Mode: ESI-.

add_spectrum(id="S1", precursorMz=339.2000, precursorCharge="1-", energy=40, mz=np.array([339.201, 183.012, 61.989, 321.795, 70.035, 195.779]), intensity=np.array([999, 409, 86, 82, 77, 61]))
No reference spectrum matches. Formula candidates: C19H31O3S- (37% of fragment height). Elutes at 1324 s.

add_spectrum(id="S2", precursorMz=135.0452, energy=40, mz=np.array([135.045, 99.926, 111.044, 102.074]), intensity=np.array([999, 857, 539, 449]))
Best ion formula, uncertain: C8H7O2-. The spectrum may be mixed. Elutes at 1326 s.

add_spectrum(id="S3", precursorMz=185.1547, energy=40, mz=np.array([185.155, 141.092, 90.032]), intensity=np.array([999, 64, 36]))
Best ion formula, uncertain: C11H21O2-. A better scan would help confirm this. Elutes at 1329 s.
Assigned peaks: 185.155: C11H21O2- precursor | 141.092: C8H13O2-

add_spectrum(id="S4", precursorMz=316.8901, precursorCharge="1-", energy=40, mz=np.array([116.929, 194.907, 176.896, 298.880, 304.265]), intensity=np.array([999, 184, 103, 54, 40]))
Likely inorganic or metal-containing ion. Elutes at 1325 s.

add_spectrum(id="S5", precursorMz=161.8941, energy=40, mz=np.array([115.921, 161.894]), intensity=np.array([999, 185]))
Likely inorganic or metal-containing ion. The spectrum may be mixed. Elutes at 1328 s.

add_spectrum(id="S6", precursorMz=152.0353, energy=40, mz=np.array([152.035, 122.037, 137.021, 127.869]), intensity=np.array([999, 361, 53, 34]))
C7H6NO3-; most likely C7H7NO3 as [M-H]-. No structure assigned. Elutes at 1326 s.

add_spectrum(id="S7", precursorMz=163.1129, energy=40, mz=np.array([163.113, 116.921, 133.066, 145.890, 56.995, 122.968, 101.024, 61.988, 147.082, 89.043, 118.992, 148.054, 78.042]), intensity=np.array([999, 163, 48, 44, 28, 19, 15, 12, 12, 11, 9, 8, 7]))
C11H15O-; most likely C11H16O as [M-H]-. No structure assigned. Elutes at 1323 s.

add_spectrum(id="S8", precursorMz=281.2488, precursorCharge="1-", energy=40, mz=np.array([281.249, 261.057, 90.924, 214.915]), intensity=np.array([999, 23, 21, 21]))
Best ion formula, uncertain: C18H33O2-. Elutes at 1331 s.

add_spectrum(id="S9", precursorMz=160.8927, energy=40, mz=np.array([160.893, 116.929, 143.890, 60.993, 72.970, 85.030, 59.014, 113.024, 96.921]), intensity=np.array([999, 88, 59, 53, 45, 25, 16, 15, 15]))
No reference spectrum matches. Formula: undetermined. The spectrum may be mixed. Elutes at 1327 s.

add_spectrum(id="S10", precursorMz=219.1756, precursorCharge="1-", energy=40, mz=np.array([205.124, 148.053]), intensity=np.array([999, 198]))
Best ion formula, uncertain: C15H23O-. Much of the strong signal is not assigned to this ion. Elutes at 1323 s.

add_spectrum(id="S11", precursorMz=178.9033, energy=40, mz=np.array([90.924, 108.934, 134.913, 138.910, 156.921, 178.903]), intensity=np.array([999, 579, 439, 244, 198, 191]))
Likely inorganic or metal-containing ion. Elutes at 1327 s.

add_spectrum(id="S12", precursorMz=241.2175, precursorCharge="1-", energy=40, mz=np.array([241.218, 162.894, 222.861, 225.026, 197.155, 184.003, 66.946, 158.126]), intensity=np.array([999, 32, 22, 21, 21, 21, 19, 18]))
C15H29O2-; most likely C15H30O2 as [M-H]-. No structure assigned. Elutes at 1324 s.

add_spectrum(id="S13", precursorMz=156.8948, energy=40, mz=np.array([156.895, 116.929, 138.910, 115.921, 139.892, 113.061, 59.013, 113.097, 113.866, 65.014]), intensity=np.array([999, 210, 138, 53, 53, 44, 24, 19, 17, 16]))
Likely inorganic or metal-containing ion. The spectrum may be mixed. Elutes at 1327 s.

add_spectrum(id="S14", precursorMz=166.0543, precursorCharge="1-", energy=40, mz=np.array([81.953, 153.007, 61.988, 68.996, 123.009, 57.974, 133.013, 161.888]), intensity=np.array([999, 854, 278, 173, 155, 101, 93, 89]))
Best ion formula, uncertain: C5H12NO3S-. A better scan would help confirm this. Much of the strong signal is not assigned to this ion. Elutes at 1326 s.

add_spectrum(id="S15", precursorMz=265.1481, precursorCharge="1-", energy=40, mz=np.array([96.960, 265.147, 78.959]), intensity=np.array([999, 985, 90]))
C12H25O4S-; most likely C12H26O4S as [M-H]-. No structure assigned. Likely class: Organic sulfuric acids and derivatives. Elutes at 1326 s.
Ranked candidates for C12H26O4S [M-H]-: 0.30 Dodecyl sulfate, CCCCCCCCCCCCOS(=O)(=O)O | 0.70 something else
Assigned peaks: 265.147: C12H25O4S- precursor | 96.960: HO4S-

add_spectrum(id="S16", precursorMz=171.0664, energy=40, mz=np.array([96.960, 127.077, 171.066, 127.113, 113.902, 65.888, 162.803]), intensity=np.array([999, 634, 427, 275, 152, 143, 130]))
The ion is C8H11O4-. The spectrum may be mixed. Elutes at 1325 s.

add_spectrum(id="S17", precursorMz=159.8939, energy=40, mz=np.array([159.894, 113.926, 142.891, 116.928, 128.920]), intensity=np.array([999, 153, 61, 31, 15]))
Likely inorganic or metal-containing ion. Elutes at 1324 s.

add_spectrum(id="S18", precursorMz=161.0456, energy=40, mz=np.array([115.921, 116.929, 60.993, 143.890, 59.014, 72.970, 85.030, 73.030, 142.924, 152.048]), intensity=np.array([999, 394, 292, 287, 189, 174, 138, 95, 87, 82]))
Best ion formula, uncertain: C6H9O5-. The spectrum may be mixed. Elutes at 1326 s.

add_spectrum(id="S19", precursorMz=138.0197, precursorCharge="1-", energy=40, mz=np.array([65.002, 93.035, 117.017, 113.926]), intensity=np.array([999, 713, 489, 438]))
Best ion formula, uncertain: C6H4NO3-. A better scan would help confirm this. Elutes at 1329 s.

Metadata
Mass spectrometer: Thermo Q Exactive HF-X Orbitrap
Run type: pooled QC
Method: negative ion data-dependent MS/MS
Run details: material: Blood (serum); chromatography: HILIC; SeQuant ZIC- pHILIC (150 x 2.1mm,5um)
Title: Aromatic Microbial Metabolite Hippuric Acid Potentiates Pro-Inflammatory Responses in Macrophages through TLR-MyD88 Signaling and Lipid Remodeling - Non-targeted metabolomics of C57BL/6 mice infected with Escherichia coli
